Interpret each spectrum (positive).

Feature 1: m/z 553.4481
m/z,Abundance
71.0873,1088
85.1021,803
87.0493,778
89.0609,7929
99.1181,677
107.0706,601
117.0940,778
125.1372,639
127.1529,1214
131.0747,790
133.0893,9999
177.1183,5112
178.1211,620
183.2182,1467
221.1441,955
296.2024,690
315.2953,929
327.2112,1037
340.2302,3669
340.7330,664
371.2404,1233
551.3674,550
Tentative composition C28H61N2O8+. This ion alone may not settle the call. Eluted at 449 s.
Peaks: 371.2404 C15H35N2O8+ (loss of C13H26); 340.2302 C15H34NO7+; 327.2112 C13H31N2O7+; 296.2024 C20H26NO+; 107.0706 C4H11O3+; 99.1181 C7H15+; 85.1021 C6H13+; 71.0873 C5H11+

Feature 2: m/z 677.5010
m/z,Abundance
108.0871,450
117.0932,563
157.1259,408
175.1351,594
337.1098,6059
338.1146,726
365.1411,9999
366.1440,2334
Tentative composition C37H70N2NaO7+. This scan alone may not settle the call. Eluted at 540 s.

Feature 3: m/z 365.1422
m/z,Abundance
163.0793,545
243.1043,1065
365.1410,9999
Tentative composition C22H21O5+. Possibly formed in the source. Eluted at 518 s.
Peaks: 365.1410 C22H21O5+ (precursor); 243.1043 C15H15O3+ (loss of C7H6O2)

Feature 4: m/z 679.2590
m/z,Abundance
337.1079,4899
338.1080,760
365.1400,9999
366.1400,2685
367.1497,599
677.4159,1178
Ranked ion formulas (unconfirmed): C33H43O15+ (89% of fragment height). Eluted at 586 s.

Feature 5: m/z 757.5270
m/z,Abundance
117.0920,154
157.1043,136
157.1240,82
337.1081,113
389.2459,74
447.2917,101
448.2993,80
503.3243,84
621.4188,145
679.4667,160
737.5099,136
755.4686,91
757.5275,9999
Tentative composition C42H75N2NaO6P+. This ion alone may not settle the call. Eluted at 563 s.
Peaks: 757.5275 C42H75N2NaO6P+ (precursor); 157.1240 C9H17O2+; 117.0920 C6H13O2+

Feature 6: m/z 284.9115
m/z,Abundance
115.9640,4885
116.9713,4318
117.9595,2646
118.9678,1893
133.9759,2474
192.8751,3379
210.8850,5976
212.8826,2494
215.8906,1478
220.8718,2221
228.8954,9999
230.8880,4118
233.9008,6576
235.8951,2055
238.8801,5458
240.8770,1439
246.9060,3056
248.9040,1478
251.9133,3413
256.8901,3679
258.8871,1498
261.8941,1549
Reads as inorganic or metal-containing ion. Eluted at 687 s.

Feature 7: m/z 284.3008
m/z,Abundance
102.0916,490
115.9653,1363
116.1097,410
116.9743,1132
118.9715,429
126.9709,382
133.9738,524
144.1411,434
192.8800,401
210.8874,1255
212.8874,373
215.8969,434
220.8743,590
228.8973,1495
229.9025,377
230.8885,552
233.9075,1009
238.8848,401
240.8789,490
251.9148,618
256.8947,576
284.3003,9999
Reads as inorganic or metal-containing ion. This scan alone may not settle the call. Eluted at 509 s.

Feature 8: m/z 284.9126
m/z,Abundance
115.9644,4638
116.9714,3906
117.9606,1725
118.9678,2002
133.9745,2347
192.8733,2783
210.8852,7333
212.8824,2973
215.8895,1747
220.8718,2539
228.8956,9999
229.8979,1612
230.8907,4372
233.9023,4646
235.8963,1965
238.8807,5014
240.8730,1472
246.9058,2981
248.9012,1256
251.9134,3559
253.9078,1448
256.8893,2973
Reads as inorganic or metal-containing ion. Eluted at 654 s.

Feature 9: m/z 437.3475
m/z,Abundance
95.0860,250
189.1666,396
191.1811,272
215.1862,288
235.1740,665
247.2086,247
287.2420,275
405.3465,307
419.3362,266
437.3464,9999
Ion formula C30H45O2+; adduct and structure open. This scan alone may not settle the call. Eluted at 533 s.

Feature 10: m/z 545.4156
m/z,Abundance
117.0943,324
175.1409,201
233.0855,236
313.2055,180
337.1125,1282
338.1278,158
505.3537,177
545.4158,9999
Tentative composition C32H58NaO5+. This ion alone may not settle the call. Eluted at 475 s.

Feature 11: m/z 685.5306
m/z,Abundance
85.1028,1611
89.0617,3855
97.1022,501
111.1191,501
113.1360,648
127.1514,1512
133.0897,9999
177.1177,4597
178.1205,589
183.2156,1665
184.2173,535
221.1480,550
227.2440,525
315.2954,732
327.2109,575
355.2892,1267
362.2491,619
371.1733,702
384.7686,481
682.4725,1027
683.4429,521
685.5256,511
Small ions: 97.1022 C7H13+, 89.0617 C4H9O2+, 85.1028 C6H13+. Often a marker: 89.0617 (polyethylene glycol unit); isomers are possible. Eluted at 444 s.

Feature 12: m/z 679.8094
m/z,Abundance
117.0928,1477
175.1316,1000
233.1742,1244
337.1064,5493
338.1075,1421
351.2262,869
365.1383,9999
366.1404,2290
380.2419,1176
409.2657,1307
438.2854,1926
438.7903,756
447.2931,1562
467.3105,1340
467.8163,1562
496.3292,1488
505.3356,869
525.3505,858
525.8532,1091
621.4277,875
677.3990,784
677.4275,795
Small ions: 117.0928 C6H13O2+. Eluted at 688 s.

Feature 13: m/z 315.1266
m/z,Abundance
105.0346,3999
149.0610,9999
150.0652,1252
Likely Diethylene glycol dibenzoate, O=C(OCCOCCOC(=O)c1ccccc1)c1ccccc1 or a close isomer (C18H18O5, [M+H]+). Eluted at 517 s.
Peaks: 149.0610 C9H9O2+ (loss of C9H10O3); 105.0346 C7H5O+
Structure candidates for C18H18O5 [M+H]+, most likely first: Diethylene glycol dibenzoate, O=C(OCCOCCOC(=O)c1ccccc1)c1ccccc1 (45%); something else (55%)

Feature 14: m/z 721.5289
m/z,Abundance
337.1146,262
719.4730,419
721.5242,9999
Tentative composition C40H74NaO9+. This ion alone may not settle the call. Eluted at 470 s.

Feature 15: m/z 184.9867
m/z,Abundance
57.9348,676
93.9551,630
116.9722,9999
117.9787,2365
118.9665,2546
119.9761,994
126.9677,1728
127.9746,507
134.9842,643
Reads as inorganic or metal-containing ion. Eluted at 684 s.

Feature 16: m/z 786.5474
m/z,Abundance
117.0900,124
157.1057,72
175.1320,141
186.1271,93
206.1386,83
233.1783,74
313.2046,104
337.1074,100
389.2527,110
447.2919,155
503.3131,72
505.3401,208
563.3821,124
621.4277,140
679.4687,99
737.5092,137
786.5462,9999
A weak lead: PC O-36:6, C44H78NO7P, [M+Na]+. This ion alone may not settle the call. Eluted at 576 s.
Peaks: 786.5462 C44H78NNaO7P+ (precursor); 206.1386 C9H20NO4+; 175.1320 C9H19O3+; 117.0900 C6H13O2+

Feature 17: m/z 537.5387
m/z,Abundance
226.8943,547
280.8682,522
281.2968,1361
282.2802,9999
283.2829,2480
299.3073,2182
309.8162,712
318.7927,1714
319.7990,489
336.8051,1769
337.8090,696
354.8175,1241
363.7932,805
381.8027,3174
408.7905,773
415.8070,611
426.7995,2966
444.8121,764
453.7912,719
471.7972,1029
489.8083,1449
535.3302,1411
Tentatively N-[2-(hexadecanoylamino)ethyl]hexadecanamide, CCCCCCCCCCCCCCCC(=O)NCCNC(=O)CCCCCCCCCCCCCCC or a related isomer (C34H68N2O2, [M+H]+). Some main peaks are unassigned, so the spectrum may be mixed. Eluted at 679 s.

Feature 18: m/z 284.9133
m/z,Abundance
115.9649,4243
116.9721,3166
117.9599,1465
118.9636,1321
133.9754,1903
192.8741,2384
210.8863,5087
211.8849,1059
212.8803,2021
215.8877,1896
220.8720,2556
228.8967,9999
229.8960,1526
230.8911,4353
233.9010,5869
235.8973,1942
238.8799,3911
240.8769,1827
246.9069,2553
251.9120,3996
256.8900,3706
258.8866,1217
Reads as inorganic or metal-containing ion. Eluted at 625 s.

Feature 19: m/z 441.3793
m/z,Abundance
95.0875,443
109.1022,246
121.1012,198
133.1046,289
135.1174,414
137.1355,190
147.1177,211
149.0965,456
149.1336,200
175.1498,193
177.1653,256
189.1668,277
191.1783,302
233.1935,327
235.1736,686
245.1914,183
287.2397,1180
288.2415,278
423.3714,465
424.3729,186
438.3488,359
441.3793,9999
Mass differences fit H2O to 423.3714. Small ions: 149.1336 C11H17+, 109.1022 C8H13+, 95.0875 C7H11+. Eluted at 535 s.

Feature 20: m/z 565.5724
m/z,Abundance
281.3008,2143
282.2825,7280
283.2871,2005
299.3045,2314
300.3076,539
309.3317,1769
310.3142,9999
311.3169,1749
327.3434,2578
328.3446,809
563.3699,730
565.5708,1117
Likely N-[2-(hexadecanoylamino)ethyl]octadecanamide, CCCCCCCCCCCCCCCCCC(=O)NCCNC(=O)CCCCCCCCCCCCCCC or a close isomer (C36H72N2O2, [M+H]+). Class: Fatty Acyls. Eluted at 559 s.
Peaks: 565.5708 C36H73N2O2+ (precursor); 310.3142 C20H40NO+; 299.3045 C18H39N2O+; 282.2825 C18H36NO+
Structure candidates for C36H72N2O2 [M+H]+, most likely first: N-[2-(hexadecanoylamino)ethyl]octadecanamide, CCCCCCCCCCCCCCCCCC(=O)NCCNC(=O)CCCCCCCCCCCCCCC (73%); something else (27%)

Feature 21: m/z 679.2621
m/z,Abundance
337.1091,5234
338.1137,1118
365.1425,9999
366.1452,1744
Ranked ion formulas (unconfirmed): C33H43O15+ (95% of fragment height). Eluted at 523 s.

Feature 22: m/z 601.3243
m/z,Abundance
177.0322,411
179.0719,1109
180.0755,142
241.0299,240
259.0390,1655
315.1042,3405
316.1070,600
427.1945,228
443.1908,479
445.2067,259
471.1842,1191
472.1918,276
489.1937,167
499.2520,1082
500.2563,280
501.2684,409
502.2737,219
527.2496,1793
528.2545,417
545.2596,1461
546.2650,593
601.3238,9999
Ranked ion formulas (unconfirmed): C30H49O12+ (97% of fragment height). Mass differences fit C4H8 to 545.2596. Eluted at 494 s.

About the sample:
Organism: Homo sapiens
Mass spectrometer: maXis
Preparation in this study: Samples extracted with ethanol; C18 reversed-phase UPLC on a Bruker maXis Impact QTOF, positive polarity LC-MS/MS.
Sample metadata: clinical group: healthy late preterm infant; method: C18 RP-UPLC maXis Impact positive mode; material: skin swab
